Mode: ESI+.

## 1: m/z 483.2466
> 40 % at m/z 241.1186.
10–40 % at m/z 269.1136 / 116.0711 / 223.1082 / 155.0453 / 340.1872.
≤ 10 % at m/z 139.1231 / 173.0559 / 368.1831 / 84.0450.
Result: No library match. Formula candidates: C25H36N2NaO6+ 0.10. By mass alone: 173.0559 C6H9N2O4+, 155.0453 C6H7N2O3+, 139.1231 C8H15N2+, 116.0711 C5H10NO2+, 84.0450 C4H6NO+. Observed at 5.7 min.

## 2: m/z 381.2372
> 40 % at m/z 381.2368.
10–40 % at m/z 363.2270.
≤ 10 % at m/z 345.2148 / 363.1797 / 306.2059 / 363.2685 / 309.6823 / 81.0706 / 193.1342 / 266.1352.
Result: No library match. No formula scored well. Neutral losses: H2O to 363.2270, C2H5NO2 to 306.2059. By mass alone: 81.0706 C6H9+. Observed at 5.8 min.

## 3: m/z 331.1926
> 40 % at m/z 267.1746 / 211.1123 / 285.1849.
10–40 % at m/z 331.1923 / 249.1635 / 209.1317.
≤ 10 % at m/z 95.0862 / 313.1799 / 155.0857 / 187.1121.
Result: Tentatively 15-Hydroxy-7-oxodehydroabietic acid, CC(C)(O)c1ccc2c(c1)C(=O)CC1C(C)(C(=O)O)CCCC21C or a related isomer (C20H26O4, [M+H]+). Confidence 0.66. Observed at 5.8 min.
Peak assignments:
  95.0862: C7H11+
  155.0857: C12H11+ (C8H16O4 lost)
  187.1121: C13H15O+ (C7H12O3 lost)
  211.1123: C15H15O+ (C5H12O3 lost)
  267.1746: C19H23O+ (CH2O2 + H2O lost)
  285.1849: C19H25O2+ (CH2O2 lost)
  313.1799: C20H25O3+ (H2O lost)
  331.1923: precursor
Ranked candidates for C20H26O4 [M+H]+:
  15-Hydroxy-7-oxodehydroabietic acid, CC(C)(O)c1ccc2c(c1)C(=O)CC1C(C)(C(=O)O)CCCC21C 0.24
  C=C(CO)c1ccc2c(c1)C(O)CC1C(C)(C(=O)O)CCCC21C 0.12
  something else 0.64

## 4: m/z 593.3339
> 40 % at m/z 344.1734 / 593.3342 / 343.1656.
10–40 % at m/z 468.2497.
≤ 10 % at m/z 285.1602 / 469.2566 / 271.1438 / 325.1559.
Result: Likely formula C33H44N4O6 ([M+H]+, ion C33H45N4O6+). Confidence 0.74. Observed at 5.8 min.
Peak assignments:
  285.1602: C17H21N2O2+
  343.1656: C19H23N2O4+
  344.1734: C19H24N2O4+•
  468.2497: C26H34N3O5+ (C7H11NO lost)
  593.3342: precursor
Ranked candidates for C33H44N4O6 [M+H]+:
  CCC1=C(C)C(Cc2[nH]c(C=C3N=C(CC4NC(=O)C(C)C4CC)C(C)=C3CCC(=O)O)c(CCC(=O)O)c2C)NC1=O (in silico) 0.16
  something else 0.84

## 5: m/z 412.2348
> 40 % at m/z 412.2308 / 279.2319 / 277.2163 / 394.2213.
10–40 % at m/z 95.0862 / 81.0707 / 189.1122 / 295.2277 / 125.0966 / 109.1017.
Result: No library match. No formula scored well. By mass alone: 125.0966 C8H13O+, 109.1017 C8H13+, 95.0862 C7H11+, 81.0707 C6H9+. Observed at 5.8 min.

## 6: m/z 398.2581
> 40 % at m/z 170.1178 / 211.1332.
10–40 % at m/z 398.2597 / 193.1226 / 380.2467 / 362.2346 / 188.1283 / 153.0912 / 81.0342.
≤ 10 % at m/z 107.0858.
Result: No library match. No formula scored well. By mass alone: 107.0858 C8H11+, 81.0342 C5H5O+. Observed at 5.8 min.

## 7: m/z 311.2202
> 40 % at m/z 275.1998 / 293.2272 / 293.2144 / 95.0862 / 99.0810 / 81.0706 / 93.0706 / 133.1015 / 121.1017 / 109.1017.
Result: Composition C18H31O4+; not identified further. Confidence 1.00. Observed at 5.8 min.
Peak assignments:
  81.0706: C6H9+
  93.0706: C7H9+
  95.0862: C7H11+
  99.0810: C6H11O+
  109.1017: C8H13+
  121.1017: C9H13+ (C9H18O4 lost)
  133.1015: C10H13+ (C8H18O4 lost)

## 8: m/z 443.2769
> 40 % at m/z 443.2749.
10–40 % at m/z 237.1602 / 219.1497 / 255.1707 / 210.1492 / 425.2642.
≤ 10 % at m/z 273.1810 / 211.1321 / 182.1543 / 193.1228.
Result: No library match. Formula candidates: C22H39N2O7+ 0.33. Observed at 5.9 min.

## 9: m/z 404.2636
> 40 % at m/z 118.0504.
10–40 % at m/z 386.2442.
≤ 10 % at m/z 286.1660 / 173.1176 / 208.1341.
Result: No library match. Formula candidates: C20H38NO7+ 0.19. By mass alone: 118.0504 C4H8NO3+. Observed at 5.9 min.

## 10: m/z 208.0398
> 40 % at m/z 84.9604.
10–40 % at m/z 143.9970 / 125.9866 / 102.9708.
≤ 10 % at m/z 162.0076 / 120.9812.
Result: Probably not a sample metabolite as such: calcium adduct ion, CaC7H10N3O2+. Confidence 0.80. Observed at 5.9 min.

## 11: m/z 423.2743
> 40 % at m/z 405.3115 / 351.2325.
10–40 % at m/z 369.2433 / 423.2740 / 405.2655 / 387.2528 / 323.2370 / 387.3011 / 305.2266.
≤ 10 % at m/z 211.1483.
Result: Likely formula C24H38O6 ([M+H]+, ion C24H39O6+). Likely class: Steroids and steroid derivatives. Confidence 0.88. Observed at 5.9 min.
Peak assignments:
  211.1483: C16H19+
  305.2266: C23H29+ (CH10O6 lost)
  323.2370: C23H31O+ (CH8O5 lost)
  351.2325: C24H31O2+ (H8O4 lost)
  369.2433: C24H33O3+ (3 H2O lost)
  387.2528: C24H35O4+ (2 H2O lost)
  405.2655: C24H37O5+ (H2O lost)
  423.2740: precursor
Ranked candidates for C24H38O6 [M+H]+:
  CC(CCC(=O)O)C1CCC2C3C(O)CC4CC(O)CCC4(C)C3C(=O)C(O)C12C 0.23
  CC(CCC(=O)O)C1CCC2C3C(=O)C(O)C4CC(O)CCC4(C)C3CC(O)C12C 0.14
  CC(CCC(=O)O)C1CCC2C3C(O)CC4CC(O)CCC4(C)C3(O)CC(=O)C12C 0.04
  something else 0.59

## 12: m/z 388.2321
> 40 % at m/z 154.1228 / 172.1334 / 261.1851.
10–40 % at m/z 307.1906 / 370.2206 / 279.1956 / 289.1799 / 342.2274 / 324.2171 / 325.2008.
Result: Likely formula C19H33NO7 ([M+H]+, ion C19H34NO7+). Confidence 0.78. Observed at 6.0 min.
Peak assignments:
  154.1228: C9H16NO+
  172.1334: C9H18NO2+
  261.1851: C17H25O2+ (C2H9NO5 lost)
  279.1956: C17H27O3+ (C2H7NO4 lost)
  289.1799: C18H25O3+ (CH9NO4 lost)
  307.1906: C18H27O4+ (CH7NO3 lost)
  324.2171: C18H30NO4+ (CH2O2 + H2O lost)
  325.2008: C18H29O5+ (CH5NO2 lost)
  342.2274: C18H32NO5+ (CH2O2 lost)

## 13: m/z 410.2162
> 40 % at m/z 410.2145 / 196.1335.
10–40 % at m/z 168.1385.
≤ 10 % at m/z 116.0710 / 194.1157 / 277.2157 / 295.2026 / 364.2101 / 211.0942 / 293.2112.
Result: Likely formula C19H33NO7 ([M+Na]+, ion C19H33NNaO7+). Another ion of the same compound would help confirm this. Confidence 0.70. Observed at 6.0 min.
Peak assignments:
  116.0710: C5H10NO2+
  168.1385: C10H18NO+
  194.1157: C9H17NNaO2+
  196.1335: C11H18NO2+
  211.0942: C9H16NaO4+ (C10H17NO3 lost)
  277.2157: C16H30NaO2+ (C3H3NO5 lost)
  364.2101: C18H31NNaO5+ (CH2O2 lost)
  410.2145: precursor

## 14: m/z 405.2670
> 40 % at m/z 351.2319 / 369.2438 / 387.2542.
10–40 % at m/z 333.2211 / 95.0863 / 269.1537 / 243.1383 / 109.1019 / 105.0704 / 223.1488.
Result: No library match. No formula scored well. By mass alone: 109.1019 C8H13+, 105.0704 C8H9+, 95.0863 C7H11+. Observed at 6.0 min.

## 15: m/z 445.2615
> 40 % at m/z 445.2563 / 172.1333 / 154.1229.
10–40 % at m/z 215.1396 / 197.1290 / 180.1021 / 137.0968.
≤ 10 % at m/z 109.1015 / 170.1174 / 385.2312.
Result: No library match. No formula scored well. By mass alone: 137.0968 C9H13O+, 109.1015 C8H13+. Observed at 6.1 min.

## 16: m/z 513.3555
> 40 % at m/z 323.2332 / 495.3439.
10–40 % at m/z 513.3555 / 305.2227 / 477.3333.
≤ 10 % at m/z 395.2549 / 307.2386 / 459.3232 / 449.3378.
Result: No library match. Formula candidates: C27H49N2O7+ 0.29. Observed at 6.1 min.

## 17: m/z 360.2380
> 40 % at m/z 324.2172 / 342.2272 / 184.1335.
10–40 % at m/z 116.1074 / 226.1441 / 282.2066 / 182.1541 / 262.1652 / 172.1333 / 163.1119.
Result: Likely formula C18H33NO6 ([M+H]+, ion C18H34NO6+). A better scan would help confirm this. Confidence 0.82. Observed at 6.1 min.
Peak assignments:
  116.1074: C6H14NO+
  163.1119: C11H15O+ (C7H19NO5 lost)
  172.1333: C9H18NO2+ (C9H16O4 lost)
  182.1541: C11H20NO+ (C7H14O5 lost)
  184.1335: C10H18NO2+ (C8H16O4 lost)
  226.1441: C12H20NO3+ (C6H14O3 lost)
  262.1652: C12H24NO5+ (C6H10O lost)
  282.2066: C16H28NO3+ (C2H6O3 lost)
  324.2172: C18H30NO4+ (2 H2O lost)
  342.2272: C18H32NO5+ (H2O lost)

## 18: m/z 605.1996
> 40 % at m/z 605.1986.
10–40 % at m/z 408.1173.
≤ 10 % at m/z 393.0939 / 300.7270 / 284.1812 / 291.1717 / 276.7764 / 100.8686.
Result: Composition C31H34NaO11+; not identified further. A better scan would help confirm this. Observed at 6.2 min.

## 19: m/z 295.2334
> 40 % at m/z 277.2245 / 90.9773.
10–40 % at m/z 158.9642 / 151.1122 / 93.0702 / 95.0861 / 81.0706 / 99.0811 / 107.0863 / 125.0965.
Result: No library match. No formula scored well. Neutral losses: H2O to 277.2245. By mass alone: 95.0861 C7H11+, 93.0702 C7H9+, 81.0706 C6H9+. Observed at 6.2 min.

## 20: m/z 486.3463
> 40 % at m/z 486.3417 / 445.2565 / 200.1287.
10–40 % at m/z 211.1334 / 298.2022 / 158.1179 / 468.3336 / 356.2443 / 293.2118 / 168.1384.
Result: Tentative composition C26H48NO7+. Confidence 0.51. Observed at 6.2 min.
Peak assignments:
  158.1179: C8H16NO2+
  168.1384: C10H18NO+
  200.1287: C10H18NO3+
  211.1334: C12H19O3+
  293.2118: C18H29O3+ (C8H19NO4 lost)
  298.2022: C16H28NO4+ (C10H20O3 lost)
  356.2443: C19H34NO5+ (C7H14O2 lost)
  468.3336: C26H46NO6+ (H2O lost)
  486.3417: precursor

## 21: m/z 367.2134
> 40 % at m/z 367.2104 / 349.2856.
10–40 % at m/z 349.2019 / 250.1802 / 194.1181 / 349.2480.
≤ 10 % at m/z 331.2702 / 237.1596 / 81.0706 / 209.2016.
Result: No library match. No formula scored well. By mass alone: 81.0706 C6H9+. Observed at 6.2 min.

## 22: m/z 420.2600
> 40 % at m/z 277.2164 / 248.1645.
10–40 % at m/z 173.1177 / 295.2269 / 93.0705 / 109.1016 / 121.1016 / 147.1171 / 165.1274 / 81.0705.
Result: Tentative composition C20H38NO8+. A better scan would help confirm this. Confidence 0.70. Observed at 6.3 min.
Peak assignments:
  81.0705: C6H9+
  93.0705: C7H9+
  109.1016: C8H13+
  121.1016: C9H13+
  147.1171: C11H15+
  165.1274: C11H17O+
  173.1177: C9H17O3+
  277.2164: C18H29O2+ (C2H9NO6 lost)
  295.2269: C18H31O3+ (C2H7NO5 lost)
Ranked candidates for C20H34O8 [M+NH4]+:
  hexadecane-1,8,9,16-tetracarboxylic acid, O=C(O)CCCCCCCC(C(=O)O)C(CCCCCCCC(=O)O)C(=O)O 0.07
  hexadecane-1,4,5,16-tetracarboxylic acid, O=C(O)CCCCCCCCCCCC(C(=O)O)C(CCCC(=O)O)C(=O)O 0.03
  something else 0.90

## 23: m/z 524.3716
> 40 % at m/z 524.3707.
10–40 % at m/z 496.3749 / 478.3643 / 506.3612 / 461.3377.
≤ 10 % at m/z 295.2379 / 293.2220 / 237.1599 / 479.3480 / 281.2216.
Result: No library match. Formula candidates: C28H50N3O6+ 0.24. Neutral losses: H2O to 506.3612. Observed at 6.3 min.

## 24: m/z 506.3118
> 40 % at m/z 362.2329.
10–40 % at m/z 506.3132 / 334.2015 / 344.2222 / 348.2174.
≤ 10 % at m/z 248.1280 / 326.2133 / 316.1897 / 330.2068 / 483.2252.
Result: Tentative composition C28H44NO7+. Another ion of the same compound would help confirm this. Confidence 0.57. Observed at 6.3 min.
Peak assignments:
  248.1280: C14H18NO3+
  326.2133: C21H28NO2+ (C7H16O5 lost)
  330.2068: C20H28NO3+ (C8H16O4 lost)
  334.2015: C19H28NO4+ (C9H16O3 lost)
  344.2222: C21H30NO3+ (C7H14O4 lost)
  348.2174: C20H30NO4+ (C8H14O3 lost)
  362.2329: C21H32NO4+ (C7H12O3 lost)
  506.3132: precursor

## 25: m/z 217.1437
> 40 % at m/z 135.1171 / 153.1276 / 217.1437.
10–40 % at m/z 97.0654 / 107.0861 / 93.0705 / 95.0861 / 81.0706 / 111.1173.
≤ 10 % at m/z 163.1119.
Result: Likely Undecanedioic acid, O=C(O)CCCCCCCCCC(=O)O (C11H20O4, [M+H]+). Confidence 0.75. Observed at 6.3 min.
Peak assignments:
  81.0706: C6H9+ (C5H12O4 lost)
  93.0705: C7H9+ (C4H12O4 lost)
  95.0861: C7H11+ (C4H10O4 lost)
  97.0654: C6H9O+ (C5H12O3 lost)
  107.0861: C8H11+ (C3H10O4 lost)
  111.1173: C8H15+ (C3H6O4 lost)
  135.1171: C10H15+ (CH6O4 lost)
  153.1276: C10H17O+ (CH2O2 + H2O lost)
  163.1119: C11H15O+ (3 H2O lost)
  217.1437: precursor
Ranked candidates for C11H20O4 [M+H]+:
  Undecanedioic acid, O=C(O)CCCCCCCCCC(=O)O 0.75
  something else 0.25

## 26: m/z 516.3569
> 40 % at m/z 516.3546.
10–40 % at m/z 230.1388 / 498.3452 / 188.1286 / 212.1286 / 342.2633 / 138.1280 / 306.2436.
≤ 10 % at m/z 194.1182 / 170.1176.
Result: Tentative composition C27H50NO8+. Confidence 0.88. Observed at 6.3 min.
Peak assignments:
  138.1280: C9H16N+
  170.1176: C9H16NO2+
  188.1286: C9H18NO3+
  194.1182: C11H16NO2+
  212.1286: C11H18NO3+
  230.1388: C11H20NO4+
  306.2436: C19H32NO2+
  498.3452: C27H48NO7+ (H2O lost)
  516.3546: precursor

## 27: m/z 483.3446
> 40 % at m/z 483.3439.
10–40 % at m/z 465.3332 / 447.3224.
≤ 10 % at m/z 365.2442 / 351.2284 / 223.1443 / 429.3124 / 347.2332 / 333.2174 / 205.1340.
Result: Tentative composition C26H47N2O6+. Confidence 0.59. Observed at 6.4 min.
Peak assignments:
  205.1340: C12H17N2O+
  223.1443: C12H19N2O2+
  351.2284: C19H31N2O4+ (C7H16O2 lost)
  365.2442: C20H33N2O4+ (C6H14O2 lost)
  429.3124: C26H41N2O3+ (3 H2O lost)
  447.3224: C26H43N2O4+ (2 H2O lost)
  465.3332: C26H45N2O5+ (H2O lost)
  483.3439: precursor

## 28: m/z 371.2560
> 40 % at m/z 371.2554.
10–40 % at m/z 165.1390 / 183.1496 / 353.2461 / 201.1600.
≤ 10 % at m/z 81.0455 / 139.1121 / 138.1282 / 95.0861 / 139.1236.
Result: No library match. Formula candidates: C19H35N2O5+ 0.67; C20H31N6O+ 0.17. The first would be C19H34N2O5 as [M+H]+. Under C19H35N2O5+: main product ions: 353.2461 C19H33N2O4+, 201.1600 C10H21N2O2+, 183.1496 C10H19N2O+, 165.1390 C10H17N2+, 139.1236 C8H15N2+, 139.1121 C9H15O+, 138.1282 C9H16N+, 95.0861 C7H11+, 81.0455 C4H5N2+. Neutral losses: H2O to 353.2461. Observed at 6.4 min.

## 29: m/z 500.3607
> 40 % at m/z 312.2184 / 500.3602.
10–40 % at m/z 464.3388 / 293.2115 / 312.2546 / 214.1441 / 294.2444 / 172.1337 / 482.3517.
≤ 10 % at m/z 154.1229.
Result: Tentative composition C27H50NO7+. Confidence 0.89. Observed at 6.5 min.
Peak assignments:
  154.1229: C9H16NO+
  172.1337: C9H18NO2+
  214.1441: C11H20NO3+
  293.2115: C18H29O3+
  294.2444: C18H32NO2+
  312.2184: C17H30NO4+ (C10H20O3 lost)
  312.2546: C18H34NO3+ (C9H16O4 lost)
  464.3388: C27H46NO5+ (2 H2O lost)
  482.3517: C27H48NO6+ (H2O lost)
  500.3602: precursor

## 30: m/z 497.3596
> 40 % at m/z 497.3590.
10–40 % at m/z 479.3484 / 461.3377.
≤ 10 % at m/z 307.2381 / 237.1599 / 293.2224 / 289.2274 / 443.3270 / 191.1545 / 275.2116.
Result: Likely formula C27H48N2O6 ([M+H]+, ion C27H49N2O6+). Confidence 0.70. Observed at 6.5 min.
Peak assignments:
  191.1545: C12H19N2+
  237.1599: C13H21N2O2+
  275.2116: C17H27N2O+
  289.2274: C18H29N2O+
  293.2224: C17H29N2O2+
  307.2381: C18H31N2O2+ (C9H18O4 lost)
  443.3270: C27H43N2O3+ (3 H2O lost)
  461.3377: C27H45N2O4+ (2 H2O lost)
  479.3484: C27H47N2O5+ (H2O lost)
  497.3590: precursor

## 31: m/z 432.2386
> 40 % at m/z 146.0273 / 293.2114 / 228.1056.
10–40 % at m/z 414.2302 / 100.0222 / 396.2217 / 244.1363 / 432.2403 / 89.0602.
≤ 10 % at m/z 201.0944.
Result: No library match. Formula candidates: C19H39NNaO6S+ 0.08. Neutral losses: H2O to 414.2302. By mass alone: 89.0602 C4H9O2+. Observed at 6.6 min.

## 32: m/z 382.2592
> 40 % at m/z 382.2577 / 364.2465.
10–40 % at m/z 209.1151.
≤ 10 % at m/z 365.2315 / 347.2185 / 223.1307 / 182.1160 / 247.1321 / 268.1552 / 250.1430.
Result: Tentative composition C19H37NNaO5+. Confidence 0.64. Observed at 6.6 min.
Peak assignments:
  209.1151: C10H18NaO3+ (C9H19NO2 lost)
  223.1307: C11H20NaO3+ (C8H17NO2 lost)
  364.2465: C19H35NNaO4+ (H2O lost)
  365.2315: C19H34NaO5+ (NH3 lost)
  382.2577: precursor

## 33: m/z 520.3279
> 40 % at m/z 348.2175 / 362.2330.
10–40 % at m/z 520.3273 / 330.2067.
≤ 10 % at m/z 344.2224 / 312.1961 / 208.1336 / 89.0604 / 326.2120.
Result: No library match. Formula candidates: C29H46NO7+ 0.81. Under C29H46NO7+: fragments: 362.2330 C21H32NO4+, 348.2175 C20H30NO4+, 344.2224 C21H30NO3+, 330.2067 C20H28NO3+, 312.1961 C20H26NO2+, 208.1336 C12H18NO2+. Observed at 6.6 min.

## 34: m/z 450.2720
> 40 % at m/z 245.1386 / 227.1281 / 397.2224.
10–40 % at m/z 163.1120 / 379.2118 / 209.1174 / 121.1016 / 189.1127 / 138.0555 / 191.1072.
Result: Likely formula C21H36O9 ([M+NH4]+, ion C21H40NO9+). Confidence 0.87. Observed at 6.6 min.
Peak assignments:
  121.1016: C9H13+
  163.1120: C11H15O+
  189.1127: C9H17O4+
  191.1072: C12H15O2+
  209.1174: C12H17O3+
  227.1281: C12H19O4+
  245.1386: C12H21O5+
  379.2118: C21H31O6+ (H9NO3 lost)
  397.2224: C21H33O7+ (2 H2O + NH3 lost)

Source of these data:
Source: Mus musculus
Mass spectrometer: Q Exactive
Preparation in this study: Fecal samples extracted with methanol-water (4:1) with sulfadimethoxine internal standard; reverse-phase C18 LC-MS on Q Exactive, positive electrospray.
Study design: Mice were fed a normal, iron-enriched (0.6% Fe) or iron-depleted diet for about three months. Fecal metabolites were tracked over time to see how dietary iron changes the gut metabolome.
Sample: health: healthy; material: feces; extract: methanol-water (4:1); method: C18 reverse phase, positive ESI, Q Exactive; time: day 75; treatment: iron-enriched diet (0.6% Fe)
Project: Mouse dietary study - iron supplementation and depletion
Keywords: Dietary study, iron, metals
MassIVE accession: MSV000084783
